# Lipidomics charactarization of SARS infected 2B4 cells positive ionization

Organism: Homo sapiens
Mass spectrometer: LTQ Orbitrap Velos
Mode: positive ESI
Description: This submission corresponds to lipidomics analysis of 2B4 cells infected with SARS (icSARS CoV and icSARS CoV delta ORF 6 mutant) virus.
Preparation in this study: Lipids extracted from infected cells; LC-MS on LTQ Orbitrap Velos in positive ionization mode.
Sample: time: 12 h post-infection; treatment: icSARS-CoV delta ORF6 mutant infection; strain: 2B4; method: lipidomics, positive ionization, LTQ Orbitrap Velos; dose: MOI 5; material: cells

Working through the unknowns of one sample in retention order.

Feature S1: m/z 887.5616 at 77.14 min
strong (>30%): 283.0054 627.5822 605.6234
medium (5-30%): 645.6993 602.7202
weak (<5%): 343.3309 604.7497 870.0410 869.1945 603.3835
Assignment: Ion C45H85NaO13P+, likely [M+Na]+ of C45H85O13P; structure open. Likely class: Glycerophospholipids. This scan alone may not settle the call.
Annotated peaks: 605.6234 C41H81O2+

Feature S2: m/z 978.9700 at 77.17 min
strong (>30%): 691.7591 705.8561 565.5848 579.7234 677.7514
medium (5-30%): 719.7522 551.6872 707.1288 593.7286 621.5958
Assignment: Ion formula probably C63H126NO5+. The selected precursor is its M+2 isotope peak.

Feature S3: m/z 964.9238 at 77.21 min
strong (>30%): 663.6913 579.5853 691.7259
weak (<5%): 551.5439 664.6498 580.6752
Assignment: Ion formula C61H122NO6+; adduct and structure open. This scan alone may not settle the call.

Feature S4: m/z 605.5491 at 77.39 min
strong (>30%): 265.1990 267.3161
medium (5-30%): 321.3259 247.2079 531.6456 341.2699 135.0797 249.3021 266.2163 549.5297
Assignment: Ion formula C39H73O4+; adduct and structure open. This scan alone may not settle the call. Much of the strong signal is not assigned to this ion.

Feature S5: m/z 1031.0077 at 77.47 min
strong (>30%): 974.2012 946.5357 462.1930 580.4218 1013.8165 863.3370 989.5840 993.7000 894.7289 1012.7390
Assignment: Ion formula probably C67H132NO5+. This scan alone may not settle the call. Much of the strong signal is not assigned to this ion.

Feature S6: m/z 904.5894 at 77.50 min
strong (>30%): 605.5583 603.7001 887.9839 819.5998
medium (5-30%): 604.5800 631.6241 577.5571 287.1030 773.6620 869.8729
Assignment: Ion formula probably C47H87NO13P+. This scan alone may not settle the call.

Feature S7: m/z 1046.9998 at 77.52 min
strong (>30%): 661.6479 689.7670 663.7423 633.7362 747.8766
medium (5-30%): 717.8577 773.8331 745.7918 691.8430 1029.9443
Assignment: Ion formula probably C67H132NO6+. This scan alone may not settle the call.

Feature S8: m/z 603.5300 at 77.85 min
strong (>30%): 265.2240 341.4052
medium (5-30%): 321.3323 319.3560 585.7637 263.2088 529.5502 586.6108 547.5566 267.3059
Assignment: Ion formula C39H71O4+; adduct and structure open. This scan alone may not settle the call. Much of the strong signal is not assigned to this ion.

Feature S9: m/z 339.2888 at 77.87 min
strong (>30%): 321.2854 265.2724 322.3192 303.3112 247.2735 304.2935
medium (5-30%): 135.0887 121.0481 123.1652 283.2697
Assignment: Ion formula C21H39O3+; adduct and structure open. This scan alone may not settle the call. Much of the strong signal is not assigned to this ion.

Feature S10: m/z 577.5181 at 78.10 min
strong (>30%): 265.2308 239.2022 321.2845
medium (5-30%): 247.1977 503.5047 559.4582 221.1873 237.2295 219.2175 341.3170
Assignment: Ion formula C37H69O4+; adduct and structure open. This scan alone may not settle the call.

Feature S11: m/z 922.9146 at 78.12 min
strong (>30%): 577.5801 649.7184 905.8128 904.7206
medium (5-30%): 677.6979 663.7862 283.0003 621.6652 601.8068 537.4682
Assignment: Ion formula probably C59H120NO5+.

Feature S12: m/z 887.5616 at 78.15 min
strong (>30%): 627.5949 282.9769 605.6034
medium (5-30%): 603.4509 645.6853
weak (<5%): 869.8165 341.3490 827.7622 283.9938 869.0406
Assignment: Ion formula probably C47H84O13P+. This scan alone may not settle the call.

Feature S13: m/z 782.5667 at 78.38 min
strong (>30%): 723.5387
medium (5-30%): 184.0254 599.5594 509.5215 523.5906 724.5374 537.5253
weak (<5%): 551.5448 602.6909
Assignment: Ion formula probably C44H81NO8P+.

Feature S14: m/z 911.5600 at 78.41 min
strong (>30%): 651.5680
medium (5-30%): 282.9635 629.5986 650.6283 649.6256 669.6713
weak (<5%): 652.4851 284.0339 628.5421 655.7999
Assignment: Likely the lipid PI 38:3 (C47H85O13P, [M+Na]+). This scan alone may not settle the call.

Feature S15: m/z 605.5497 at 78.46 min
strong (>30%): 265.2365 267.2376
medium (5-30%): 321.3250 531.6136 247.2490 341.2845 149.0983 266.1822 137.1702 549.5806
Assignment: Ion formula probably C39H73O4+. Much of the strong signal is not assigned to this ion.

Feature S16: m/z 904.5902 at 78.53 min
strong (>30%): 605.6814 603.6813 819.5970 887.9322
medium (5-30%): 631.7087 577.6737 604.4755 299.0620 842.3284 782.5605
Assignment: Ion formula probably C47H87NO13P+.

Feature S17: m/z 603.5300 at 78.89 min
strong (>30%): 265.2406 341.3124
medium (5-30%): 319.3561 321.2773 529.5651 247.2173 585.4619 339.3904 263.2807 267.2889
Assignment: Ion formula C39H71O4+; adduct and structure open. This scan alone may not settle the call. Much of the strong signal is not assigned to this ion.

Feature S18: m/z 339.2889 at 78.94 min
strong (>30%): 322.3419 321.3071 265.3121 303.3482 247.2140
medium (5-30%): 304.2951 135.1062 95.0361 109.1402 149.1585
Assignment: Ion formula probably C21H39O3+. This scan alone may not settle the call. Much of the strong signal is not assigned to this ion.

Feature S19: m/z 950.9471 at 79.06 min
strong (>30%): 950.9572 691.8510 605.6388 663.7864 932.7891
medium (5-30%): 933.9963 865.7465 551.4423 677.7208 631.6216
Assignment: Ion formula probably C61H124NO5+. This scan alone may not settle the call.

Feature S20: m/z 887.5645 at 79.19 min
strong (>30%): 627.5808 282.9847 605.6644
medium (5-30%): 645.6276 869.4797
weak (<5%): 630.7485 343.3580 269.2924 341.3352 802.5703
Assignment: Ion formula probably C45H85NaO13P+. This scan alone may not settle the call.
Annotated peaks: 343.3580 C22H47O2+

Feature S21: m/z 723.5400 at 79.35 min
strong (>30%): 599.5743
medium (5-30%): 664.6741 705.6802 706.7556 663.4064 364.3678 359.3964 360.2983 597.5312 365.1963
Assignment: Candidate ion formulas, none certain: C39H77N2NaO6P+ (47% of fragment height).

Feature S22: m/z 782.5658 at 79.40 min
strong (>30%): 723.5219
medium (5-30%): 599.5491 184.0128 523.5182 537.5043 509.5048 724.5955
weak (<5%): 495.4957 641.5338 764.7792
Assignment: Ion formula probably C44H81NO8P+. This scan alone may not settle the call.
Annotated peaks: 723.5219 C41H74NO7P+•; 599.5491 C37H76O3P+ (C7H5NO5 lost); 537.5043 C38H65O+

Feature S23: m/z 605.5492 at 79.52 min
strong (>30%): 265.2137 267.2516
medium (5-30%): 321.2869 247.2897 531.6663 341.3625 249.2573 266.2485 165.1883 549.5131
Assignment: Ion formula C39H73O4+; adduct and structure open. This scan alone may not settle the call.

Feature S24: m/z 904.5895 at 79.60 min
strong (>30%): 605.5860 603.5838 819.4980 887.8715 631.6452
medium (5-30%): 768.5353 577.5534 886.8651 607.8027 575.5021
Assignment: A weak lead: PI 38:4, C47H83O13P, [M+NH4]+.
Annotated peaks: 819.4980 C42H76O13P+ (C5H11N lost); 605.5860 C40H77O3+; 577.5534 C38H73O3+; 575.5021 C37H67O4+

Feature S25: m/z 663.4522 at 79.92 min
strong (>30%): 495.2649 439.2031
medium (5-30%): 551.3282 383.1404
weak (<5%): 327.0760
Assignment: [M+H]+ of C42H63O4P; probably Tris(2,4-di-tert-butylphenyl)phosphate, CC(C)(C)c1ccc(OP(=O)(Oc2ccc(C(C)(C)C)cc2C(C)(C)C)Oc2ccc(C(C)(C)C)cc2C(C)(C)C)c(C(C)(C)C)c1 or a near isomer. Likely class: Organic phosphoric acids and derivatives.
Possible structures for C42H63O4P [M+H]+ (probability): Tris(2,4-di-tert-butylphenyl)phosphate, CC(C)(C)c1ccc(OP(=O)(Oc2ccc(C(C)(C)C)cc2C(C)(C)C)Oc2ccc(C(C)(C)C)cc2C(C)(C)C)c(C(C)(C)C)c1: 43%; tris(3,5-ditert-butylphenyl) phosphate, CC(C)(C)c1cc(OP(=O)(Oc2cc(C(C)(C)C)cc(C(C)(C)C)c2)Oc2cc(C(C)(C)C)cc(C(C)(C)C)c2)cc(C(C)(C)C)c1: 3%; not listed: 54%
Annotated peaks: 551.3282 C34H48O4P+ (C8H16 lost); 495.2649 C30H40O4P+ (C12H24 lost); 439.2031 C26H32O4P+; 383.1404 C22H24O4P+

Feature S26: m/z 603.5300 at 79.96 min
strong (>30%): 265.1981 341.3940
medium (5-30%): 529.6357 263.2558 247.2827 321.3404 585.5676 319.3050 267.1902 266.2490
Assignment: Ion formula C39H71O4+; adduct and structure open. This scan alone may not settle the call. Much of the strong signal is not assigned to this ion.

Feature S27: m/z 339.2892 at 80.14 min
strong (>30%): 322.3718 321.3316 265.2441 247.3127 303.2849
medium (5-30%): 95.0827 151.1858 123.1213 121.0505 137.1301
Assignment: Ion formula C21H39O3+; adduct and structure open. This scan alone may not settle the call. Much of the strong signal is not assigned to this ion.

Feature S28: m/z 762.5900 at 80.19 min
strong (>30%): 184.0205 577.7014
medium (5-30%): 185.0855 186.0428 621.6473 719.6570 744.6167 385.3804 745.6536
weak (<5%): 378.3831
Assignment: Ion formula probably C44H81N3O5P+. Another ion of the same compound would help confirm this. Much of the strong signal is not assigned to this ion.

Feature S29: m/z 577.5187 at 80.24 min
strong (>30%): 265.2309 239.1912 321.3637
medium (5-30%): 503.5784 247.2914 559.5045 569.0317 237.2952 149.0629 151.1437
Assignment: Ion formula C37H69O4+; adduct and structure open. This scan alone may not settle the call. Much of the strong signal is not assigned to this ion.

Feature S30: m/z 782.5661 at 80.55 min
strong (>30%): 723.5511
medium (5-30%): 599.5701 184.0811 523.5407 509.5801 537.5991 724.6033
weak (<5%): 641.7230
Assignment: A weak lead: PC 34:1, C42H82NO8P, [M+Na]+. This scan alone may not settle the call.

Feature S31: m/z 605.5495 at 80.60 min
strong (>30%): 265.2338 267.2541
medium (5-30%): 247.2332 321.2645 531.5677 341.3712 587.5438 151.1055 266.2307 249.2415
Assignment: Ion formula C39H73O4+; adduct and structure open. This scan alone may not settle the call. Much of the strong signal is not assigned to this ion.

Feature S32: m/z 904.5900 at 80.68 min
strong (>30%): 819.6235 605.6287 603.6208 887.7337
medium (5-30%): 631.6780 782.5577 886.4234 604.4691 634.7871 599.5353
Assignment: Ion formula probably C47H87NO13P+. This scan alone may not settle the call.

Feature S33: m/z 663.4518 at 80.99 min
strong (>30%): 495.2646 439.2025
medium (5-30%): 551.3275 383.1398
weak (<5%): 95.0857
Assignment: [M+H]+ of C42H63O4P; probably Tris(2,4-di-tert-butylphenyl)phosphate, CC(C)(C)c1ccc(OP(=O)(Oc2ccc(C(C)(C)C)cc2C(C)(C)C)Oc2ccc(C(C)(C)C)cc2C(C)(C)C)c(C(C)(C)C)c1 or a near isomer. Likely class: Organic phosphoric acids and derivatives.
Possible structures for C42H63O4P [M+H]+ (probability): Tris(2,4-di-tert-butylphenyl)phosphate, CC(C)(C)c1ccc(OP(=O)(Oc2ccc(C(C)(C)C)cc2C(C)(C)C)Oc2ccc(C(C)(C)C)cc2C(C)(C)C)c(C(C)(C)C)c1: 43%; tris(3,5-ditert-butylphenyl) phosphate, CC(C)(C)c1cc(OP(=O)(Oc2cc(C(C)(C)C)cc(C(C)(C)C)c2)Oc2cc(C(C)(C)C)cc(C(C)(C)C)c2)cc(C(C)(C)C)c1: 3%; not listed: 54%
Annotated peaks: 551.3275 C34H48O4P+ (C8H16 lost); 495.2646 C30H40O4P+ (C12H24 lost); 439.2025 C26H32O4P+; 383.1398 C22H24O4P+

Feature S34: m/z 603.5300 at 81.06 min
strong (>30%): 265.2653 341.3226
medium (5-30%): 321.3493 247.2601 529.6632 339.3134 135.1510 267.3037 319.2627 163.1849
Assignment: Ion formula probably C39H71O4+. This scan alone may not settle the call.
